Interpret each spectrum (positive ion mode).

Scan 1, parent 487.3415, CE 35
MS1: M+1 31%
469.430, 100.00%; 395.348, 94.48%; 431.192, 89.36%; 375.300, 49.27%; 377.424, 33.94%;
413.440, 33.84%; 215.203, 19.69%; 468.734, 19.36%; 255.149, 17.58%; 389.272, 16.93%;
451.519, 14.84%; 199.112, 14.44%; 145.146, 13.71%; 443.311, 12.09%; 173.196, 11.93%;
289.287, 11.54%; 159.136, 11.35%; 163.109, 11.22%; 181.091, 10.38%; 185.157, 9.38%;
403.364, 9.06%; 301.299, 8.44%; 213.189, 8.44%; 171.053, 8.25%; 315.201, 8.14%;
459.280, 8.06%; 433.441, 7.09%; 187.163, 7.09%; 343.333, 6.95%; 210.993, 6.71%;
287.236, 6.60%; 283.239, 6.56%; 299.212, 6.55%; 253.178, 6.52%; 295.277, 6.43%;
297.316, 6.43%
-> Best ion formula, uncertain: C30H47O5+. Some main peaks are unassigned, so the spectrum may be mixed. Observed at 5523 s.

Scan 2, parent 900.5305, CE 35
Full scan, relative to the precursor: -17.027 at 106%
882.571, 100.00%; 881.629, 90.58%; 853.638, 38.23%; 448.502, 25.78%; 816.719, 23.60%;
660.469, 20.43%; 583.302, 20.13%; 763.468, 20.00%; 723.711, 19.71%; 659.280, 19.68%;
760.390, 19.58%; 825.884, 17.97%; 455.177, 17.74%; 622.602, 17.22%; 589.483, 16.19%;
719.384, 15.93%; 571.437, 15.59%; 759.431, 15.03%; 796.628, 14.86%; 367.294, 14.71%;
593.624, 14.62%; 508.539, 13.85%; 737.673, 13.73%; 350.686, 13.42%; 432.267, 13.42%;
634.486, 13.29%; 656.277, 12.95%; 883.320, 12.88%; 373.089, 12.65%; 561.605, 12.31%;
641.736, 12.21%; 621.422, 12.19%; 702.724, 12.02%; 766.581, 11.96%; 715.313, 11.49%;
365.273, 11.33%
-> Best ion formula, uncertain: C46H78NO16+. Some main peaks are unassigned, so the spectrum may be mixed. Observed at 5535 s.

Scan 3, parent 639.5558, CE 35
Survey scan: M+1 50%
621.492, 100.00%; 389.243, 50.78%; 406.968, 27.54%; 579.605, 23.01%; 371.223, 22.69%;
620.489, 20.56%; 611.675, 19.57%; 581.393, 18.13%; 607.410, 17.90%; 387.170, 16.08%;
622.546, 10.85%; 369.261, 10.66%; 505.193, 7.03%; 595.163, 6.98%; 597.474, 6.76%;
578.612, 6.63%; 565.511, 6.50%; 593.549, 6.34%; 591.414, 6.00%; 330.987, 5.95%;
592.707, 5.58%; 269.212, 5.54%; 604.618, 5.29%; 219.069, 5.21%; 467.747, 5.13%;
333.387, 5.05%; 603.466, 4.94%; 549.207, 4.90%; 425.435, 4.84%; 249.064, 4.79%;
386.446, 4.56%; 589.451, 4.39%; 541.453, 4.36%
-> Best ion formula, uncertain: C39H75O6+. This scan alone may not settle the call. Some main peaks are unassigned, so the spectrum may be mixed. Observed at 5553 s.

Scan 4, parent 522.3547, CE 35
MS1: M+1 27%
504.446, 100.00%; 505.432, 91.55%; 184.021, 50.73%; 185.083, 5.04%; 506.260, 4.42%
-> Best ion formula, uncertain: C26H53NO7P+. This scan alone may not settle the call. Some main peaks are unassigned, so the spectrum may be mixed. Observed at 5554 s.

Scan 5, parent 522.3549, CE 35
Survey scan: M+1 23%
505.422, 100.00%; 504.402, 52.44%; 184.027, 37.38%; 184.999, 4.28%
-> Best ion formula, uncertain: C26H53NO7P+. This scan alone may not settle the call. Some main peaks are unassigned, so the spectrum may be mixed. Observed at 5561 s.

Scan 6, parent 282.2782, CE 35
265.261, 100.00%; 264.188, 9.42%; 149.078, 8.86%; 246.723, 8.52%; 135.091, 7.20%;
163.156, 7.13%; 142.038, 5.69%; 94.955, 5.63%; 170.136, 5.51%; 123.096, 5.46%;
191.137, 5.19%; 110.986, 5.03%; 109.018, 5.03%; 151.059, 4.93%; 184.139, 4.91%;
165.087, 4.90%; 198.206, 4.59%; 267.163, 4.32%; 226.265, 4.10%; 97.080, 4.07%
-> Best ion formula, uncertain: C18H36NO+. This scan alone may not settle the call. Some main peaks are unassigned, so the spectrum may be mixed. Observed at 5566 s.

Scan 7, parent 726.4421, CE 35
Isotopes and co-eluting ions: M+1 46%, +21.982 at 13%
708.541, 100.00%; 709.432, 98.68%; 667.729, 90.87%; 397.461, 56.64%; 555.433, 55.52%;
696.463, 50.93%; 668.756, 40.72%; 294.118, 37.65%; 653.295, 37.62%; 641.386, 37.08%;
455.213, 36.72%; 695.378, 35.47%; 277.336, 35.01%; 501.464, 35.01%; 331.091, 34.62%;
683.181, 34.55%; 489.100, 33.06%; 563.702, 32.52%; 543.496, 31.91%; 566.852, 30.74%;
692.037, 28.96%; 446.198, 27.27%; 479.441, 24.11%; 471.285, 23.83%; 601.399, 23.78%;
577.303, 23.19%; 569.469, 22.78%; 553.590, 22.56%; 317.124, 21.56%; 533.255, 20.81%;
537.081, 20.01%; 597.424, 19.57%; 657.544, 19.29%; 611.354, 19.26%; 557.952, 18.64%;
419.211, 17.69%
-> Best ion formula, uncertain: C38H64NO12+. Some main peaks are unassigned, so the spectrum may be mixed. Observed at 5576 s.

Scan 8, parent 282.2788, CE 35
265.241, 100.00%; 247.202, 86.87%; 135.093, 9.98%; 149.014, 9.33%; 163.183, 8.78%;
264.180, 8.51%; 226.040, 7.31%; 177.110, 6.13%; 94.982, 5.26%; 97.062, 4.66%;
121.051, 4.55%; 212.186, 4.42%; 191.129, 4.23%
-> Best ion formula, uncertain: C18H36NO+. The spectrum may be mixed. Observed at 5576 s.

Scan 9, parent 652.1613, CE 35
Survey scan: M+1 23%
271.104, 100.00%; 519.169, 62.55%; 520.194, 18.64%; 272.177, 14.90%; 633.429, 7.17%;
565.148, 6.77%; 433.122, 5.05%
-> Ranked ion formulas (unconfirmed): C23H36NNaO17P+, score 0.34. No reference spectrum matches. Observed at 5589 s.

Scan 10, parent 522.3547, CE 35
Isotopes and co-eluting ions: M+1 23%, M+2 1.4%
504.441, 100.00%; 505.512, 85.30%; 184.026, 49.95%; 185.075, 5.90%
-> Best ion formula, uncertain: C26H53NO7P+. This scan alone may not settle the call. Some main peaks are unassigned, so the spectrum may be mixed. Observed at 5593 s.

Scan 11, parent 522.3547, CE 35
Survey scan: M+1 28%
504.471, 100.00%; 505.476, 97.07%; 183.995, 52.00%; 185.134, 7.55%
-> Best ion formula, uncertain: C26H53NO7P+. This scan alone may not settle the call. Some main peaks are unassigned, so the spectrum may be mixed. Observed at 5595 s.

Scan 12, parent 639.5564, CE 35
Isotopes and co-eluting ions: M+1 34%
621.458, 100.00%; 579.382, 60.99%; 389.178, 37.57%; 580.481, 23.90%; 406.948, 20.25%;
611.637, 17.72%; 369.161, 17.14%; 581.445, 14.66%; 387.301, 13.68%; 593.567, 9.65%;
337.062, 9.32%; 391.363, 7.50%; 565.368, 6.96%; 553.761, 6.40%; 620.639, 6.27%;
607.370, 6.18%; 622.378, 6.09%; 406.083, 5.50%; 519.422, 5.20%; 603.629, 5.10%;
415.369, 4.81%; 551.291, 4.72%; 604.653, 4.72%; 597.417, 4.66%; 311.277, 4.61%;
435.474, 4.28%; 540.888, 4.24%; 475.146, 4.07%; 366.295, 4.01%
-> Best ion formula, uncertain: C39H75O6+. This scan alone may not settle the call. Some main peaks are unassigned, so the spectrum may be mixed. Observed at 5595 s.

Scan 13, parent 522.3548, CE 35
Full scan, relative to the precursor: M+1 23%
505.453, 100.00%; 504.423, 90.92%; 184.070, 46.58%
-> Best ion formula, uncertain: C26H53NO7P+. Some main peaks are unassigned, so the spectrum may be mixed. Observed at 5597 s.

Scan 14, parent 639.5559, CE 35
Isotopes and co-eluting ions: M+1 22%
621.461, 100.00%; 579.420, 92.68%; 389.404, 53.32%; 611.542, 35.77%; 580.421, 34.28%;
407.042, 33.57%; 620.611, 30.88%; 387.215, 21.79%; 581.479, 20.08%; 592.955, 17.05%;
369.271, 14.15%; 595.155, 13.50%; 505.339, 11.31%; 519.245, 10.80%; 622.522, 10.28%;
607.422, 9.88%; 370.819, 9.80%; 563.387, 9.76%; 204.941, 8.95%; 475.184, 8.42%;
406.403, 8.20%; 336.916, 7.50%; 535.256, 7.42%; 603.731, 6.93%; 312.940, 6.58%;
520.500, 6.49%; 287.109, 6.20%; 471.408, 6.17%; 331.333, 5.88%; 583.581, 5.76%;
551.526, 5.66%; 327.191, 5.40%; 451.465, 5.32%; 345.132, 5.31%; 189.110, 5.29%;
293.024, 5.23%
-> Best ion formula, uncertain: C39H75O6+. This scan alone may not settle the call. Some main peaks are unassigned, so the spectrum may be mixed. Observed at 5597 s.

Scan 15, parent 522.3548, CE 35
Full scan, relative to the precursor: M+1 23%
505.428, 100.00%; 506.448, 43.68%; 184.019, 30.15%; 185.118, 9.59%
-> Best ion formula, uncertain: C26H53NO7P+. This scan alone may not settle the call. Some main peaks are unassigned, so the spectrum may be mixed. Observed at 5598 s.

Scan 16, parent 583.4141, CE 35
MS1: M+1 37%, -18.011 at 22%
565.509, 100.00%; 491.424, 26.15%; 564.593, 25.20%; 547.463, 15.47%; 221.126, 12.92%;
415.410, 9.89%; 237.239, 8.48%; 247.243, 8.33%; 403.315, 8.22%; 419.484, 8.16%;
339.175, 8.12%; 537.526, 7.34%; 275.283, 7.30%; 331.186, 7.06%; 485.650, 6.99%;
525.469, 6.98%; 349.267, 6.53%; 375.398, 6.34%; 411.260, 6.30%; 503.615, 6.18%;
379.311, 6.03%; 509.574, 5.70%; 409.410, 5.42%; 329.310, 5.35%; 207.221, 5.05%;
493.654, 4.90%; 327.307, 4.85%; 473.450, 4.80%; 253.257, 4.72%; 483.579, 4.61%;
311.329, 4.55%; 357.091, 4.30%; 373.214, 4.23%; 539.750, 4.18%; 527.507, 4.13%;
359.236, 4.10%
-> Best ion formula, uncertain: C40H55O3+. This ion alone may not settle the call. Some main peaks are unassigned, so the spectrum may be mixed. Observed at 5628 s.

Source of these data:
Listed for the study as a whole: Petroselinum crispum, blank sample
Mass spectrometer: LTQ-FT (Thermo Fisher Scientific)
Sample metadata: tissue: shoot; organism: Petroselinum crispum; treatment: cultivation shelf grown; cultivar: Paramount
Study: LC-MS analysis of parsley
